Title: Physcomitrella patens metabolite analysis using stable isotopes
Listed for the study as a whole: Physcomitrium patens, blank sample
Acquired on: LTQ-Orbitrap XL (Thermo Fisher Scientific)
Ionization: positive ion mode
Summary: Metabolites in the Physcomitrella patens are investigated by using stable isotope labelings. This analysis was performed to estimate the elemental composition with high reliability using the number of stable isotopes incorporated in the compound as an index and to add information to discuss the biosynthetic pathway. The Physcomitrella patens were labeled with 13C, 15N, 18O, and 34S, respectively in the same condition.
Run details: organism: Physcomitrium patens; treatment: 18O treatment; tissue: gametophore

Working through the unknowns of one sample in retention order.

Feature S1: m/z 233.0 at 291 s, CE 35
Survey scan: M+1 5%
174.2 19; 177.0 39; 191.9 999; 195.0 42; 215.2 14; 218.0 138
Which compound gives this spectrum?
Reads as inorganic or metal-containing ion. This scan alone may not settle the call. (p = 0.78)

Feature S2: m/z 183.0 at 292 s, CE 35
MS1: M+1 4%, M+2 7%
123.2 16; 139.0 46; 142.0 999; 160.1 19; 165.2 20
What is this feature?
Reads as inorganic or metal-containing ion. This scan alone may not settle the call. (p = 0.78)

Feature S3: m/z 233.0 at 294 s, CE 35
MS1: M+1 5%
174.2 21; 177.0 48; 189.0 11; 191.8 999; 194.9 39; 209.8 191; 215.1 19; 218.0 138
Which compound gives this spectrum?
Reads as inorganic or metal-containing ion. (p = 0.65)

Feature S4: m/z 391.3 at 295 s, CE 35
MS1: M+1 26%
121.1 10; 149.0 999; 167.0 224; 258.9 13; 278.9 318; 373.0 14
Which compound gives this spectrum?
Tentatively Dioctyl Phthalate, CCCCCCCCOC(=O)c1ccccc1C(=O)OCCCCCCCC or a related isomer (C24H38O4, [M+H]+).

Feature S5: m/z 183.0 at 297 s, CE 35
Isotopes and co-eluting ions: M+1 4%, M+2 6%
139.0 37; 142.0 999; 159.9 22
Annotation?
Reads as inorganic or metal-containing ion. This scan alone may not settle the call. (p = 0.78)

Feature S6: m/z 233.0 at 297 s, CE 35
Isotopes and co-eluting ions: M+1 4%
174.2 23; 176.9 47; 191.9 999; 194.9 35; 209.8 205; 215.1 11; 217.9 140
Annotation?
Reads as inorganic or metal-containing ion. (p = 0.65)

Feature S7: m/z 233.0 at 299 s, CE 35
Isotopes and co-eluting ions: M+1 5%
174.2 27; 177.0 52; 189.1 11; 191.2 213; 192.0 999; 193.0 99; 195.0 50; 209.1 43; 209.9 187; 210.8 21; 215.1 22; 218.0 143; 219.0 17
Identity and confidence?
Reads as inorganic or metal-containing ion. This scan alone may not settle the call. (p = 0.78)

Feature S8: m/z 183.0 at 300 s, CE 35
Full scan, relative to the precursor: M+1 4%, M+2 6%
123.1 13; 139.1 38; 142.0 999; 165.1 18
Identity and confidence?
Reads as inorganic or metal-containing ion. (p = 0.65)

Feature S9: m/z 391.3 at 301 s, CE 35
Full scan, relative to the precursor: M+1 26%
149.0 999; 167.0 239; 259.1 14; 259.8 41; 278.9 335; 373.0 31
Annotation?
Best ion formula, uncertain: C24H39O4+.

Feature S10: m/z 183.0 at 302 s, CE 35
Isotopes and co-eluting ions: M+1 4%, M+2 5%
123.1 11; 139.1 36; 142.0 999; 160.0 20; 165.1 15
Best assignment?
Reads as inorganic or metal-containing ion. (p = 0.65)

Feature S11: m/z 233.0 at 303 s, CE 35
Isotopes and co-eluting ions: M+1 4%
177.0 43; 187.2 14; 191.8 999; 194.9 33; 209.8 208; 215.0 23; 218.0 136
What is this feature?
Reads as inorganic or metal-containing ion. (p = 0.65)

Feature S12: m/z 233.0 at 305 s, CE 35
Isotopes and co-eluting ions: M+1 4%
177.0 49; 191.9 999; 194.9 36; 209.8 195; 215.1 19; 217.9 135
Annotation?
Reads as inorganic or metal-containing ion. This scan alone may not settle the call. (p = 0.78)

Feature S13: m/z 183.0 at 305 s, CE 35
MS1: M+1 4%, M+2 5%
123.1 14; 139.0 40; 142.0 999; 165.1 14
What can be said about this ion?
Reads as inorganic or metal-containing ion. (p = 0.65)

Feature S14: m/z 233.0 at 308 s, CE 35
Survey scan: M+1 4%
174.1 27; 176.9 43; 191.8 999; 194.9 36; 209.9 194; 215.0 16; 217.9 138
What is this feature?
Reads as inorganic or metal-containing ion. This scan alone may not settle the call. (p = 0.78)

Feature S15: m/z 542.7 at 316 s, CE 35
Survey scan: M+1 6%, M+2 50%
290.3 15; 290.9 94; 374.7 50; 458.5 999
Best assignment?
Reads as inorganic or metal-containing ion. This scan alone may not settle the call. (p = 0.78)
